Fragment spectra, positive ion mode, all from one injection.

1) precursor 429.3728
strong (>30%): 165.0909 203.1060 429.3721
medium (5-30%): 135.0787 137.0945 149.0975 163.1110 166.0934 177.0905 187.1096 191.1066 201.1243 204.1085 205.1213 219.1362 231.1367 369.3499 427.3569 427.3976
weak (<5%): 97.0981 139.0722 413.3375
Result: Ion formula C29H49O2+; adduct and structure open. This scan alone may not settle the call. tR 9.1 min.
Fragment ions: 135.0787: C9H11O+; 137.0945: C9H13O+; 163.1110: C11H15O+; 165.0909: C10H13O2+; 177.0905: C11H13O2+; 203.1060: C13H15O2+; 205.1213: C13H17O2+; 219.1362: C14H19O2+; 231.1367: C15H19O2+ (C14H30 lost); 369.3499: C27H45+ (C2H4O2 lost); 429.3721: C29H49O2+ (precursor)

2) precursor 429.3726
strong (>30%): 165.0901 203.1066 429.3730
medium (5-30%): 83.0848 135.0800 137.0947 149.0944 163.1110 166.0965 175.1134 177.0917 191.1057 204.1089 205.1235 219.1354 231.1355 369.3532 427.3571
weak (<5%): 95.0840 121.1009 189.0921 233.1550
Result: Fragments with one fitting formula: 165.0901 C10H13O2+, 163.1110 C11H15O+, 135.0800 C9H11O+, 121.1009 C9H13+, 83.0848 C6H11+. tR 9.1 min.

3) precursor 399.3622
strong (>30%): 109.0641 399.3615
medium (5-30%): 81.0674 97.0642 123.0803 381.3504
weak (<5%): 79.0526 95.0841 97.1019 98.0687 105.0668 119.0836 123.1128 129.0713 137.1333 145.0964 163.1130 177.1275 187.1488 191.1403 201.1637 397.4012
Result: C28H47O+; most likely C28H46O as [M+H]+. No structure assigned. Likely class: Steroids and steroid derivatives. This scan alone may not settle the call. tR 9.1 min.
Ranked candidates for C28H46O [M+H]+: 0.28 CCC(C)CCCC(C)C1CCC2C3CCC4=CC(=O)CCC4(C)C3CCC12C; 0.11 campest-4-en-3-one, CC(C)C(C)CCC(C)C1CCC2C3CCC4=CC(=O)CCC4(C)C3CCC12C; 0.04 CC(C)CCCC(C)C1CCC2C3C(C)CC4=CC(=O)CCC4(C)C3CCC12C; 0.03 CCC(CCCC(C)C)C1CCC2C3CCC4=CC(=O)CCC4(C)C3CCC12C; 0.54 something else
Fragment ions: 95.0841: C7H11+; 97.0642: C6H9O+; 109.0641: C7H9O+; 123.0803: C8H11O+; 381.3504: C28H45+ (H2O lost)

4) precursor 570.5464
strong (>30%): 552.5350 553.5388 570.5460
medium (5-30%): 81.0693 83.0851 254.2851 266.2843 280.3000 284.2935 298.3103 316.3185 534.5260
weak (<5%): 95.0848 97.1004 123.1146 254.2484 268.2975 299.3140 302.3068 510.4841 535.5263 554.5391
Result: Fragments with one fitting formula: 83.0851 C6H11+, 81.0693 C6H9+. tR 9.1 min.

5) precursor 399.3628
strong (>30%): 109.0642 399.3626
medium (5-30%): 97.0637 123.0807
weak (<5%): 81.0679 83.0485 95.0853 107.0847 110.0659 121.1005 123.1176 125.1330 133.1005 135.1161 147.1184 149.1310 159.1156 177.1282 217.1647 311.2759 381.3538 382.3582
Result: Tentative formulas, best first: C28H47O+ (score 0.83, explains 59%). Assuming C28H47O+: main product ions: 159.1156 C12H15+, 149.1310 C11H17+, 135.1161 C10H15+, 133.1005 C10H13+, 123.0807 C8H11O+, 109.0642 C7H9O+, 107.0847 C8H11+, 97.0637 C6H9O+, 95.0853 C7H11+, 83.0485 C5H7O+. tR 9.1 min.

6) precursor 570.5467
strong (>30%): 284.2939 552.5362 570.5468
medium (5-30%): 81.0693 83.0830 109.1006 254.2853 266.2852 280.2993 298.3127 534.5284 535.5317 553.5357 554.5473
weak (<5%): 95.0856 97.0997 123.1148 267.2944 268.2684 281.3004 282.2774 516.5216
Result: Fragments with one fitting formula: 109.1006 C8H13+, 81.0693 C6H9+. tR 9.1 min.

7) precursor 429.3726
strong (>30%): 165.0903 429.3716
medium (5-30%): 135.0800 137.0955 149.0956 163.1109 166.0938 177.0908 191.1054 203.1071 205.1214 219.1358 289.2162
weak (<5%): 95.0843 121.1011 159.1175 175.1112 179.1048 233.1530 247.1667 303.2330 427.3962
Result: C29H49O2+; most likely C29H48O2 as [M+H]+. No structure assigned. Likely class: Prenol lipids. tR 9.1 min.
Ranked candidates for C29H48O2 [M+H]+: 0.30 C=C(C)CCCC(C)CCCC(C)CCCC1(C)CCc2c(C)c(O)c(C)c(C)c2O1; 0.03 C=C(C)C(CCC(C)CCCC(C)C)CCC1(C)CCc2c(C)c(O)c(C)c(C)c2O1; 0.67 something else
Fragment ions: 95.0843: C7H11+; 135.0800: C9H11O+; 137.0955: C9H13O+; 149.0956: C10H13O+; 163.1109: C11H15O+; 165.0903: C10H13O2+; 175.1112: C12H15O+; 177.0908: C11H13O2+; 179.1048: C11H15O2+; 191.1054: C12H15O2+; 205.1214: C13H17O2+; 219.1358: C14H19O2+; 233.1530: C15H21O2+ (C14H28 lost); 429.3716: C29H49O2+ (precursor)

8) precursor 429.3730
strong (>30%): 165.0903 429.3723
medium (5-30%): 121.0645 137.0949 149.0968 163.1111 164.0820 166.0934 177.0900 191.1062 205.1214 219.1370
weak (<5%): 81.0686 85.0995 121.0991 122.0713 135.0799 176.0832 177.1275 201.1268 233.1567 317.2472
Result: Best ion formula, uncertain: C29H49O2+. tR 9.1 min.
Ranked candidates for C29H48O2 [M+H]+: 0.30 Cc1c(C)c2c(c(C)c1O)C=CC(C)(CCCC(C)CCCC(C)CCCC(C)C)O2; 0.03 C=C(C)C(CCC(C)CCCC(C)C)CCC1(C)CCc2c(C)c(O)c(C)c(C)c2O1; 0.67 something else
Fragment ions: 121.0645: C8H9O+; 137.0949: C9H13O+; 163.1111: C11H15O+; 165.0903: C10H13O2+; 177.0900: C11H13O2+; 191.1062: C12H15O2+; 201.1268: C14H17O+; 205.1214: C13H17O2+; 219.1370: C14H19O2+; 429.3723: C29H49O2+ (precursor)

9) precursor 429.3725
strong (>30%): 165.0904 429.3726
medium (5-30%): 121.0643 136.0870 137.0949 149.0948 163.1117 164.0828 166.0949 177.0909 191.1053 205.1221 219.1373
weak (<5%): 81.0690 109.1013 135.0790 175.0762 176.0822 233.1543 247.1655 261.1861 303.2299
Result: C29H49O2+; most likely C29H48O2 as [M+H]+. No structure assigned. Likely class: Prenol lipids. tR 9.1 min.
Ranked candidates for C29H48O2 [M+H]+: 0.30 C=C(C)CCCC(C)CCCC(C)CCCC1(C)CCc2c(C)c(O)c(C)c(C)c2O1; 0.03 C=C(C)C(CCC(C)CCCC(C)C)CCC1(C)CCc2c(C)c(O)c(C)c(C)c2O1; 0.67 something else
Fragment ions: 121.0643: C8H9O+; 135.0790: C9H11O+; 137.0949: C9H13O+; 149.0948: C10H13O+; 163.1117: C11H15O+; 164.0828: C10H12O2+•; 165.0904: C10H13O2+; 177.0909: C11H13O2+; 191.1053: C12H15O2+; 205.1221: C13H17O2+; 219.1373: C14H19O2+; 303.2299: C20H31O2+ (C9H18 lost); 429.3726: C29H49O2+ (precursor)

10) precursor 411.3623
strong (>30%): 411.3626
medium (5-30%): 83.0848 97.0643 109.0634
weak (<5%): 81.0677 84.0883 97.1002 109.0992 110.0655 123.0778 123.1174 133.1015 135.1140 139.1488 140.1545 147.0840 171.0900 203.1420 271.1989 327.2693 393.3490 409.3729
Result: Fragments with one fitting formula: 97.1002 C7H13+, 97.0643 C6H9O+, 83.0848 C6H11+. tR 9.2 min.

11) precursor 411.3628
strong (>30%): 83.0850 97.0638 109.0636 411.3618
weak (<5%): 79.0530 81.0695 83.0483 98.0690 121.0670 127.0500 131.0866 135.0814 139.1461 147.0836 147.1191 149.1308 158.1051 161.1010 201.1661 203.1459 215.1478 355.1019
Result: Best ion formula, uncertain: C29H47O+. This scan alone may not settle the call. tR 9.2 min.
Ranked candidates for C29H46O [M+H]+: 0.11 Stigmasta-4,22-dien-3-one, CCC(C=CC(C)C1CCC2C3CCC4=CC(=O)CCC4(C)C3CCC12C)C(C)C; 0.09 C=C(CCC(C)C1CCC2C3CCC4=CC(=O)CCC4(C)C3CCC12C)C(C)(C)C; 0.04 CC(C)=C(C)CCC(C)C1CCC2C3C(C)CC4=CC(=O)CCC4(C)C3CCC12C; 0.03 C=C(C)C(C)(C)CCC(C)C1CCC2C3CCC4=CC(=O)CCC4(C)C3CCC12C; 0.03 CCC(=CCC(C)C1CCC2C3CCC4=CC(=O)CCC4(C)C3CCC12C)C(C)C; 0.70 something else
Fragment ions: 79.0530: C6H7+; 81.0695: C6H9+; 83.0483: C5H7O+; 83.0850: C6H11+; 97.0638: C6H9O+; 109.0636: C7H9O+; 149.1308: C11H17+; 411.3618: C29H47O+ (precursor)

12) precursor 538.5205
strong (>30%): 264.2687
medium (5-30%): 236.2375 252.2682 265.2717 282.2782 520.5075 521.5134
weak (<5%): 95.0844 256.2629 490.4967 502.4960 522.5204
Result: A weak lead: Cer 34:1;O2, C34H67NO3, [M+H]+. tR 9.4 min.

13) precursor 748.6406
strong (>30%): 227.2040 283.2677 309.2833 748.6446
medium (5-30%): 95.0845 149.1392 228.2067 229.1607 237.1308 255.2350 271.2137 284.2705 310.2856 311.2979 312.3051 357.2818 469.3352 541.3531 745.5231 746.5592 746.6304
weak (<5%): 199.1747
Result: Fragments with one fitting formula: 149.1392 C5H17N4O+, 95.0845 C7H11+. tR 9.4 min.

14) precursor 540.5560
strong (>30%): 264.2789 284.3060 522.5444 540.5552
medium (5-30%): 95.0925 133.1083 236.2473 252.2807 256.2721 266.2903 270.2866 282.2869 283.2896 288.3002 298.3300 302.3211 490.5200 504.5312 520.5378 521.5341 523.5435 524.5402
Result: Precursor loses 2 H2O to 504.5312. tR 9.5 min.

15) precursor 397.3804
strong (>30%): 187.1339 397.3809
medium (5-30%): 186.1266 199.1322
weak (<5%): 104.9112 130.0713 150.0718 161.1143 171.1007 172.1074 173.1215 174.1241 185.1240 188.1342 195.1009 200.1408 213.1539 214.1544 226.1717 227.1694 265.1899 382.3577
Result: Fragments with one fitting formula: 172.1074 C7H14N3O2+, 171.1007 C9H15O3+. tR 9.5 min.

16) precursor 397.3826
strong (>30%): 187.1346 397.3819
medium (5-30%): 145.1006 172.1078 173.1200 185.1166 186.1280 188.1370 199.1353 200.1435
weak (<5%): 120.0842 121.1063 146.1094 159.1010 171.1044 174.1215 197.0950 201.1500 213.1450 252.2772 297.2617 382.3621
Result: Best ion formula, uncertain: C29H49+. This scan alone may not settle the call. tR 9.5 min.

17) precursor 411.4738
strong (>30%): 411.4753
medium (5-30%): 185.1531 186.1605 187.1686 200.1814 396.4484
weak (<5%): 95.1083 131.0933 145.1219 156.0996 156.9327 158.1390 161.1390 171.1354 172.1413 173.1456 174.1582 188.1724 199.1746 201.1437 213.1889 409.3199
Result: Fragments with one fitting formula: 161.1390 C6H17N4O+, 158.1390 C6H16N5+. tR 10.0 min.

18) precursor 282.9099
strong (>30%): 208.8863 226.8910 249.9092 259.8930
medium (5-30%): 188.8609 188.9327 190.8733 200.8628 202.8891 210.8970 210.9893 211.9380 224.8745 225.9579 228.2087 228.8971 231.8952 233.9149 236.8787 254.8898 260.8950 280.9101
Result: Reads as inorganic or metal-containing ion. tR 10.1 min.

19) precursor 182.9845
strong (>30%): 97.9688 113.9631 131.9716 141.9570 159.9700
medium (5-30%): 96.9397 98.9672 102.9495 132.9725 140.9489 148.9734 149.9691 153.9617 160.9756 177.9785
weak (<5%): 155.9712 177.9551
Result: Reads as inorganic or metal-containing ion. tR 10.1 min.

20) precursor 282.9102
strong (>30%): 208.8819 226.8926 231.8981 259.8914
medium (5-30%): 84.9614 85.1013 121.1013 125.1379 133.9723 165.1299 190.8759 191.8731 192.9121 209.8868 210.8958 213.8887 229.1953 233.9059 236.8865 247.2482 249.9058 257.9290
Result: Reads as inorganic or metal-containing ion. tR 10.1 min.

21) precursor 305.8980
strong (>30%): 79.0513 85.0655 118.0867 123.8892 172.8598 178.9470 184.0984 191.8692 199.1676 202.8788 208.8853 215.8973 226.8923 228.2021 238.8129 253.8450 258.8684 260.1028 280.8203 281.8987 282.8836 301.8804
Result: Reads as inorganic or metal-containing ion. tR 10.2 min.

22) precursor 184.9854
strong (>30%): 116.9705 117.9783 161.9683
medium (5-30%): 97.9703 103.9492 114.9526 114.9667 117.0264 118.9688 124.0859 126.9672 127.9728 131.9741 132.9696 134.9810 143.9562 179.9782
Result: Reads as inorganic or metal-containing ion. tR 10.2 min.

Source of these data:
Organism or sample type: Homo sapiens
MS platform: maXis
Run details: method: maXis QTOF LC-MS
Title: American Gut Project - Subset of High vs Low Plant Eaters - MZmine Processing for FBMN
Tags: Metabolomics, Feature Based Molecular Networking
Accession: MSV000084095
